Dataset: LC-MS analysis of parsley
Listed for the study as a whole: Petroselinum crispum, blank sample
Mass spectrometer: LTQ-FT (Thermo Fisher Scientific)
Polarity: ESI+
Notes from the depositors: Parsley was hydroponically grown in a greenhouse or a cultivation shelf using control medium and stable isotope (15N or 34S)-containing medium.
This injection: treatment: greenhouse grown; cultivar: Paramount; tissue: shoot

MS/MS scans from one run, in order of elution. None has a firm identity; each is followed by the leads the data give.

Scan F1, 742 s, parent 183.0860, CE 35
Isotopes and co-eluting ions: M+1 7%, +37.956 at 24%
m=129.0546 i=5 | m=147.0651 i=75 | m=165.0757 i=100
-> [M+H]+ of C6H14O6; a weak lead is Mannitol, OCC(O)C(O)C(O)C(O)CO or something close to it. Estimated probability 0.63.
Chance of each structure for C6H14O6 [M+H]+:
- Mannitol, OCC(O)C(O)C(O)C(O)CO (33%)
- none of these (67%)
Peak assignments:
- m/z 129.0546 C6H9O3+
- m/z 147.0651 C6H11O4+
- m/z 165.0757 C6H13O5+

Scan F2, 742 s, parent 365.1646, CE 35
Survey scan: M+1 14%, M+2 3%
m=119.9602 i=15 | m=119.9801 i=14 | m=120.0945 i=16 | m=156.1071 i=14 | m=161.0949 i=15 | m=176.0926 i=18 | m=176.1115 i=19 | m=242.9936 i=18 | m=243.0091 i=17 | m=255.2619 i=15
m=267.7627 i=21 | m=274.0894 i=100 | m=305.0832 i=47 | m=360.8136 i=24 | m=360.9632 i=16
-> Ion formula probably C12H29O12+. Another ion of the same compound would help confirm this. Some main peaks are unassigned, so the spectrum may be mixed.

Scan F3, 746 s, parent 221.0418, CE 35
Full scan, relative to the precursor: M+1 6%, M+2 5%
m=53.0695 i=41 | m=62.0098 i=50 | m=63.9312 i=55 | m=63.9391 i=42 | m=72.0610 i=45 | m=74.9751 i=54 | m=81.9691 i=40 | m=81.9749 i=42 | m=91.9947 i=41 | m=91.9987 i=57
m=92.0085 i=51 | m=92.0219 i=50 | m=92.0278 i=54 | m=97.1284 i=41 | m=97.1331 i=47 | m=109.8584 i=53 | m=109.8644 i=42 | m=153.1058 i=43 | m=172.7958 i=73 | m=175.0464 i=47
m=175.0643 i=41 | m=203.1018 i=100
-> Composition C6H14KO6+; not identified further. Another ion of the same compound would help confirm this. Some main peaks are unassigned, so the spectrum may be mixed.

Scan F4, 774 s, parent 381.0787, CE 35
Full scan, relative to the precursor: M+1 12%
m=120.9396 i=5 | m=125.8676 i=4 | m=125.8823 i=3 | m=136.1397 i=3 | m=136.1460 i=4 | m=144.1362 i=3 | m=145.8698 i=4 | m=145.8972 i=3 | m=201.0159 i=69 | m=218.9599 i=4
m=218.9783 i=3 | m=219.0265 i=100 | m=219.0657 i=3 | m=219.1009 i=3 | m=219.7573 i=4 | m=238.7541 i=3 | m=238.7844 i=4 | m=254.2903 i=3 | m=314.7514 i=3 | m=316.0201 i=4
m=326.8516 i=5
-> Ion formula probably C15H18NaO10+. A better scan would help confirm this. Estimated probability 0.73.
Peak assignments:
- m/z 201.0159 C9H6NaO4+
- m/z 219.0265 C9H8NaO5+

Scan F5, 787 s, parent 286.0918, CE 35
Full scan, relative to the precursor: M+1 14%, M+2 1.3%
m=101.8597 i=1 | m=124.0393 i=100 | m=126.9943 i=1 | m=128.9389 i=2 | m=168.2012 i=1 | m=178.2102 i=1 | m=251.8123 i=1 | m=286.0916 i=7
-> Ion formula probably C12H16NO7+. Estimated probability 0.65.
Peak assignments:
- m/z 124.0393 C6H6NO2+
- m/z 286.0916 C12H16NO7+ precursor

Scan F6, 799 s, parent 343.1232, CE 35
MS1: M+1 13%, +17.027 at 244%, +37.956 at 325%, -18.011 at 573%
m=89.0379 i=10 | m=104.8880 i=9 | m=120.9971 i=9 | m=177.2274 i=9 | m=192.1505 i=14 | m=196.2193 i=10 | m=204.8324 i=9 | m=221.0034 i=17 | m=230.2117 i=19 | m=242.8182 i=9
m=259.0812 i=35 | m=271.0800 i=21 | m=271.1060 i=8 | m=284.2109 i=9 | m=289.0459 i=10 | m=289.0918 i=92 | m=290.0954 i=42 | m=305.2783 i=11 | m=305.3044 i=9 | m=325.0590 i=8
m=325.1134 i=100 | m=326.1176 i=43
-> C12H23O11+; most likely C12H22O11 as [M+H]+. No structure assigned. Class: Organooxygen compounds. Estimated probability 0.81.
Chance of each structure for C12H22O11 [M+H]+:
- O=CC(OC(C=O)C(O)C(O)C(O)CO)C(O)C(O)C(O)CO (38%)
- none of these (62%)
Peak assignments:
- m/z 89.0379 C7H5+
- m/z 259.0812 C11H15O7+
- m/z 271.0800 C12H15O7+
- m/z 289.0918 C12H17O8+
- m/z 325.1134 C12H21O10+

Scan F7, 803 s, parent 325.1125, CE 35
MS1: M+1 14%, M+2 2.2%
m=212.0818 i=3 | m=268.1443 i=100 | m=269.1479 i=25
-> Composition C12H21O10+; not identified further. Another ion of the same compound would help confirm this. Some main peaks are unassigned, so the spectrum may be mixed.

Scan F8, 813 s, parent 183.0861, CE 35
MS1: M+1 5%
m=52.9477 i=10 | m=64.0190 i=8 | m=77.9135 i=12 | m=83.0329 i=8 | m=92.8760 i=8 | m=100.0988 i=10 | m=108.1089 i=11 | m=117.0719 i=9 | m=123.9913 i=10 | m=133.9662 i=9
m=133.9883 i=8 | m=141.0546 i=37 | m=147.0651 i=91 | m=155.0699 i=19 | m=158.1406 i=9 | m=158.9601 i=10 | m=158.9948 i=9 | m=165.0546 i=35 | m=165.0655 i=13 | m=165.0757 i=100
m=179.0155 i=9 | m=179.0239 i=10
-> [M+H]+ of C6H14O6; a weak lead is Mannitol, OCC(O)C(O)C(O)C(O)CO or something close to it. Estimated probability 0.56.
Chance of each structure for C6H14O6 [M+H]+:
- Mannitol, OCC(O)C(O)C(O)C(O)CO (56%)
- 3-(hydroxymethyl)pentane-1,2,3,4,5-pentol, OCC(O)C(O)(CO)C(O)CO (4%)
- none of these (40%)
Peak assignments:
- m/z 147.0651 C6H11O4+
- m/z 165.0757 C6H13O5+

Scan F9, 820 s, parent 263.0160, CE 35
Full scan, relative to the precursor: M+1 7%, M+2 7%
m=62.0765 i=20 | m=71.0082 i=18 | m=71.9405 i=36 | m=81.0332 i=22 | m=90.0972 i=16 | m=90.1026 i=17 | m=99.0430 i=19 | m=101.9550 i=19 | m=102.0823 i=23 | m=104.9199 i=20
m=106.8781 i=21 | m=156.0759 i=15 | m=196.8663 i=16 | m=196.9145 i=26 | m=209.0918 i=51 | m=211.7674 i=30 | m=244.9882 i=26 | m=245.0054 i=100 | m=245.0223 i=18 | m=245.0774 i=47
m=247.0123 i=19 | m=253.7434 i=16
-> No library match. Formula: undetermined. Losses from the precursor: H2O to 245.0054.

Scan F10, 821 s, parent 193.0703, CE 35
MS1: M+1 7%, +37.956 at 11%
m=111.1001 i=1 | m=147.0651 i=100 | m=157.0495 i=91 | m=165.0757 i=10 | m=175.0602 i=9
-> Tentatively Quinic acid, O=C(O)C1(O)CC(O)C(O)C(O)C1 (C7H12O6, [M+H]+). Estimated probability 0.53.
Chance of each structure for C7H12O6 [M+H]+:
- Quinic acid, O=C(O)C1(O)CC(O)C(O)C(O)C1 (53%)
- 3,4,5-trihydroxy-6-methyloxane-2-carboxylic acid, CC1OC(C(=O)O)C(O)C(O)C1O (4%)
- none of these (43%)
Peak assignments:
- m/z 147.0651 C6H11O4+
- m/z 157.0495 C7H9O4+
- m/z 165.0757 C6H13O5+
- m/z 175.0602 C7H11O5+

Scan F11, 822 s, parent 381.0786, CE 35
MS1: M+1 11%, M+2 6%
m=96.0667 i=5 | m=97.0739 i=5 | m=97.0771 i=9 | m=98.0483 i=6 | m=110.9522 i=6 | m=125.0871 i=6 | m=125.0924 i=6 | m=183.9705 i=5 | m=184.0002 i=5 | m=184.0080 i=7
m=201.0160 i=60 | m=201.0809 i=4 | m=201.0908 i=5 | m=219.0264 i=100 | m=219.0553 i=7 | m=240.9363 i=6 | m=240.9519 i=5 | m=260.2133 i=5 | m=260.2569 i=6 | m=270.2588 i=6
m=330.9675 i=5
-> Ion formula probably C15H18NaO10+. A better scan would help confirm this. Estimated probability 0.73.
Peak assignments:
- m/z 201.0160 C9H6NaO4+
- m/z 201.0908 C13H13O2+
- m/z 219.0264 C9H8NaO5+

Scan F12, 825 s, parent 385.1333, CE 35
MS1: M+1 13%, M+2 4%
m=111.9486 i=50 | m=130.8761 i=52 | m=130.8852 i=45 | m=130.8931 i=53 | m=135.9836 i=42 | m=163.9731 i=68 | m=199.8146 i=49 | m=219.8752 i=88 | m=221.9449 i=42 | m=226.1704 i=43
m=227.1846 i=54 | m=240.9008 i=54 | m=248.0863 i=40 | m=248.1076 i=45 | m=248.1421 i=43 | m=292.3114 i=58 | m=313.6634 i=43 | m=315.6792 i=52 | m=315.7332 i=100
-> Ion formula probably C14H25O12+. A better scan would help confirm this. Some main peaks are unassigned, so the spectrum may be mixed.

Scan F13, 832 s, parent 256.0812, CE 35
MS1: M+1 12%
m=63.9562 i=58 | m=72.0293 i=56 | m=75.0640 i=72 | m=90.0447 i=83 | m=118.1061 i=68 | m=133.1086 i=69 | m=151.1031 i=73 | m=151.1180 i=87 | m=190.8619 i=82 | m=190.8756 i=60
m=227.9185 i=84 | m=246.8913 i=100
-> Ion formula probably C11H14NO6+. A better scan would help confirm this. Some main peaks are unassigned, so the spectrum may be mixed.

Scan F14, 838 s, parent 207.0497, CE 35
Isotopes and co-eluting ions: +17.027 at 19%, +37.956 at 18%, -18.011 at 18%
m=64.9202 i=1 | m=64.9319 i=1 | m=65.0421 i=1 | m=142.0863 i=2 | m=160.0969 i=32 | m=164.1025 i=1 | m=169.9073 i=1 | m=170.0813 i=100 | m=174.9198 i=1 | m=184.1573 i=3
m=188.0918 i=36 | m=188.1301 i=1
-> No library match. Formula: undetermined.

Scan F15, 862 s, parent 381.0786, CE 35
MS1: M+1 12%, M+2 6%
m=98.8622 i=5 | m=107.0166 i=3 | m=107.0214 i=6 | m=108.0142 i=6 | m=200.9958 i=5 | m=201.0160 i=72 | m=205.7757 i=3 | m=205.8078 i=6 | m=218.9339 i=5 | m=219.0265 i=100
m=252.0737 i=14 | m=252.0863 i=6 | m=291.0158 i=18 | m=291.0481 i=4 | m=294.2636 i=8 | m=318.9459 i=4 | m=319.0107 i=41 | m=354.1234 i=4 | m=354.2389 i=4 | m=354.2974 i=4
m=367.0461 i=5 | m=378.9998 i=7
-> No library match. Formula: undetermined. Losses from the precursor: C6H10O5 to 219.0265, C6H12O6 to 201.0160.
